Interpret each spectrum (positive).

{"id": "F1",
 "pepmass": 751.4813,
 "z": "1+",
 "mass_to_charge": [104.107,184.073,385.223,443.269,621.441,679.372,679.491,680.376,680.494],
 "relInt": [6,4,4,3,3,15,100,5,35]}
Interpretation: Tentative composition C36H72NaO14+. This ion alone may not settle the call. Eluted at 17.6 min.

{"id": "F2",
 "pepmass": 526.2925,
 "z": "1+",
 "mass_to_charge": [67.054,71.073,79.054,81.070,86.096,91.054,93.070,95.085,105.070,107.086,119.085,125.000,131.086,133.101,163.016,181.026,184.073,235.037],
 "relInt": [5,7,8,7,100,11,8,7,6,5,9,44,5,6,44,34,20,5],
 "ion": ["C5H7+","","C6H7+","C6H9+","C5H12N+","C7H7+","C7H9+","C7H11+","C8H9+","C8H11+","C9H11+","C2H6O4P+","C10H11+","C10H13+","C5H8O4P+","C5H10O5P+","C5H15NO4P+","C8H12O6P+"]}
Interpretation: Tentative composition C27H45NO7P+. Likely class: Glycerophospholipids. (p = 0.78). Eluted at 17.7 min.

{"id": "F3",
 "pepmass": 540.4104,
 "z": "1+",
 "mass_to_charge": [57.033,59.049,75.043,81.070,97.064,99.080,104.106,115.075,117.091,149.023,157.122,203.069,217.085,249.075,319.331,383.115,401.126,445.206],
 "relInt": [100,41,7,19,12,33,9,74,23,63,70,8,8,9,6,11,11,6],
 "ion": ["C3H5O+","C3H7O+","C3H7O2+","C6H9+","C6H9O+","C6H11O+","","C6H11O2+","C6H13O2+","C8H5O3+","C9H17O2+","C12H11O3+","C13H13O3+","","","","",""]}
Interpretation: Likely formula C27H54O9 ([M+NH4]+, ion C27H58NO9+). Likely class: Organooxygen compounds. (p = 0.87). Eluted at 17.8 min.
Ranked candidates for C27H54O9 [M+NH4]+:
- C=CCOCC(C)OCC(C)OCC(C)OCC(C)OCC(C)OCC(C)OCC(C)OCC(C)O (in silico): 0.19
- C=CCOC(C)COC(C)COC(C)COC(C)COC(C)COC(C)COC(C)COC(C)CO (in silico): 0.03
- not listed: 0.78

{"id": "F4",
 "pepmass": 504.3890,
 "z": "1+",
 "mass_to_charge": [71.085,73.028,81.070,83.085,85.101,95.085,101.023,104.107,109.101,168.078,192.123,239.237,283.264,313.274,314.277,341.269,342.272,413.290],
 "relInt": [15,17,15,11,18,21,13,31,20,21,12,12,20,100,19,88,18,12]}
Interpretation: Candidate ion formulas, none certain: C27H54NO7+, score 0.77. Under C27H54NO7+: fragment formulas: 341.269 C20H37O4+, 313.274 C19H37O3+, 283.264 C18H35O2+, 239.237 C16H31O+, 192.123 C8H18NO4+, 109.101 C8H13+, 101.023 C4H5O3+, 95.085 C7H11+, 85.101 C6H13+, 83.085 C6H11+, 81.070 C6H9+, 73.028 C3H5O2+, 71.085 C5H11+. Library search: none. Eluted at 17.8 min.

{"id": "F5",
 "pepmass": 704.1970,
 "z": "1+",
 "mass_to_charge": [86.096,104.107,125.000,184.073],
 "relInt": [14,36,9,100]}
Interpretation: Small ions: 104.107 C5H14NO+, 86.096 C5H12N+. Often a marker: 104.107 (choline); isomers are possible. Candidate ion formulas, none certain: C34H35NNaO14+, score 0.11. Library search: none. Eluted at 17.8 min.

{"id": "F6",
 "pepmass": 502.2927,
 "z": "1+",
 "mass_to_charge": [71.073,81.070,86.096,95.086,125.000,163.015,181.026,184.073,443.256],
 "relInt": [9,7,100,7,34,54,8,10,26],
 "ion": ["","C6H9+","C5H12N+","C7H11+","C2H6O4P+","C5H8O4P+","C5H10O5P+","C5H15NO4P+","C23H40O6P+ (loss of C2H5NO)"]}
Interpretation: Likely formula C25H44NO7P ([M+H]+, ion C25H45NO7P+). Likely class: Glycerophospholipids. (p = 0.80). Eluted at 17.9 min.
Ranked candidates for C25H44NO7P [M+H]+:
- C[N+](C)(C)CCOP(=O)([O-])OCC(O)COC(=O)CCCCCCCCCCc1ccccc1 (in silico): 0.08
- not listed: 0.92

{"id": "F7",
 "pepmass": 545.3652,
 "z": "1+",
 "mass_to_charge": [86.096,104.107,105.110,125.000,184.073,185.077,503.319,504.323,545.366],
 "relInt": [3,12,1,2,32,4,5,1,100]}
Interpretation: Neutral losses: C3H6 to 503.319. Small ions: 104.107 C5H14NO+, 86.096 C5H12N+. Often a marker: 104.107 (choline); isomers are possible. Formula: undetermined. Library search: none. Eluted at 17.9 min.

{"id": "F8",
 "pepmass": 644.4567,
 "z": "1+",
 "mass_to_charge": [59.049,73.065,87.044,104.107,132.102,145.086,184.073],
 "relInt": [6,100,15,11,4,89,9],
 "ion": ["C3H7O+","C4H9O+","C4H7O2+","","","C7H13O3+",""]}
Interpretation: Likely formula C31H62O12 ([M+NH4]+, ion C31H66NO12+). (p = 0.74). Eluted at 17.9 min.

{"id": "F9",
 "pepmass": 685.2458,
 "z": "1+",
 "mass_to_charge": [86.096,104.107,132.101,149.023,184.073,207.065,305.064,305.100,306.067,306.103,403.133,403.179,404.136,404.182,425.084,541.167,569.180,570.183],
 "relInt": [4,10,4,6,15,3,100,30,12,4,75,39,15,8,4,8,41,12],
 "ion": ["","","","C8H5O3+","C9H12O4+•","","C13H14NaO7+","C14H18NaO6+","","","","","","","C20H18NaO9+","C26H30NaO11+","",""]}
Interpretation: Likely formula C33H42O14 ([M+Na]+, ion C33H42NaO14+). (p = 0.79). Eluted at 18.0 min.

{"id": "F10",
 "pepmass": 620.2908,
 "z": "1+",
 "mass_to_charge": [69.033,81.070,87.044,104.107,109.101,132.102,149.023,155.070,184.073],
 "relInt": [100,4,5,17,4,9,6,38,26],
 "ion": ["C4H5O+","C6H9+","C4H7O2+","","C8H13+","","C8H5O3+","C8H11O3+","C9H12O4+•"]}
Interpretation: Tentative composition C28H46NO14+. (p = 0.50). Eluted at 18.0 min.

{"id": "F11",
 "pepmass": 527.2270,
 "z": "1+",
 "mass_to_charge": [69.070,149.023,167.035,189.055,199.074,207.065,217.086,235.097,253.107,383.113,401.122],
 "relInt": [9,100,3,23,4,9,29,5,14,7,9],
 "ion": ["C5H9+","C8H5O3+","","C11H9O3+","","C11H11O4+","C13H13O3+","C13H15O4+","C13H17O5+","C21H19O7+","C21H21O8+"]}
Interpretation: Tentative composition C29H35O9+. (p = 0.64). Eluted at 18.0 min.

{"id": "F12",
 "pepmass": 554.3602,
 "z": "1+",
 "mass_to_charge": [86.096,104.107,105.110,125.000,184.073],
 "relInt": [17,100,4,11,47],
 "ion": ["C5H12N+","C5H14NO+","","C2H6O4P+","C5H15NO4P+"]}
Interpretation: Tentative composition C30H53NO6P+. Likely class: Glycerophospholipids. (p = 0.79). Eluted at 18.0 min.

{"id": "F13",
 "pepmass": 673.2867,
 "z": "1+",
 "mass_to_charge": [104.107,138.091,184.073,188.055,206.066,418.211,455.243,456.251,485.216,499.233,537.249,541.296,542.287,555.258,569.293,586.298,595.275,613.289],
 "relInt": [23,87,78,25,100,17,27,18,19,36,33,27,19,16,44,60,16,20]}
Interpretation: Small ions: 138.091 C8H12NO+, 104.107 C5H14NO+. Often a marker: 104.107 (choline); isomers are possible. Formula: undetermined. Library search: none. Eluted at 18.0 min.

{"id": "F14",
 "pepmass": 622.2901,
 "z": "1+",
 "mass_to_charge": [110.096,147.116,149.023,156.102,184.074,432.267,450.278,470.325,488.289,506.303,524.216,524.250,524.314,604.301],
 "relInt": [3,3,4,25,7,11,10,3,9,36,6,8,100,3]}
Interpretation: Neutral losses: H3PO4 to 524.314. Small ions: 156.102 C8H14NO2+. Formula: undetermined. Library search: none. Eluted at 18.1 min.

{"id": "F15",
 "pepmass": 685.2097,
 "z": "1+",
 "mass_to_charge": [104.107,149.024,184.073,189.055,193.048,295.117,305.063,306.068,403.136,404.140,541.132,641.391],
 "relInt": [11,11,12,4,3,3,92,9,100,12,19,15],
 "ion": ["","C8H5O3+","C9H12O4+•","C11H9O3+","","","C13H14NaO7+","","C19H24NaO8+","","C25H26NaO12+",""]}
Interpretation: Tentative composition C32H38NaO15+. (p = 0.53). Eluted at 18.1 min.

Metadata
Source given for the study: environmental samples
Acquired on: Q Exactive
Study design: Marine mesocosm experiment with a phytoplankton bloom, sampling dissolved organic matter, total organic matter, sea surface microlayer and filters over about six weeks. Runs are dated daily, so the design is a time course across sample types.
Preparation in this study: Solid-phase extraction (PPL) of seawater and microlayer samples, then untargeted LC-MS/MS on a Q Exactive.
Extract: solid-phase extraction (PPL)
Setting: seaspray mesocosm
Material: total organic matter
Project: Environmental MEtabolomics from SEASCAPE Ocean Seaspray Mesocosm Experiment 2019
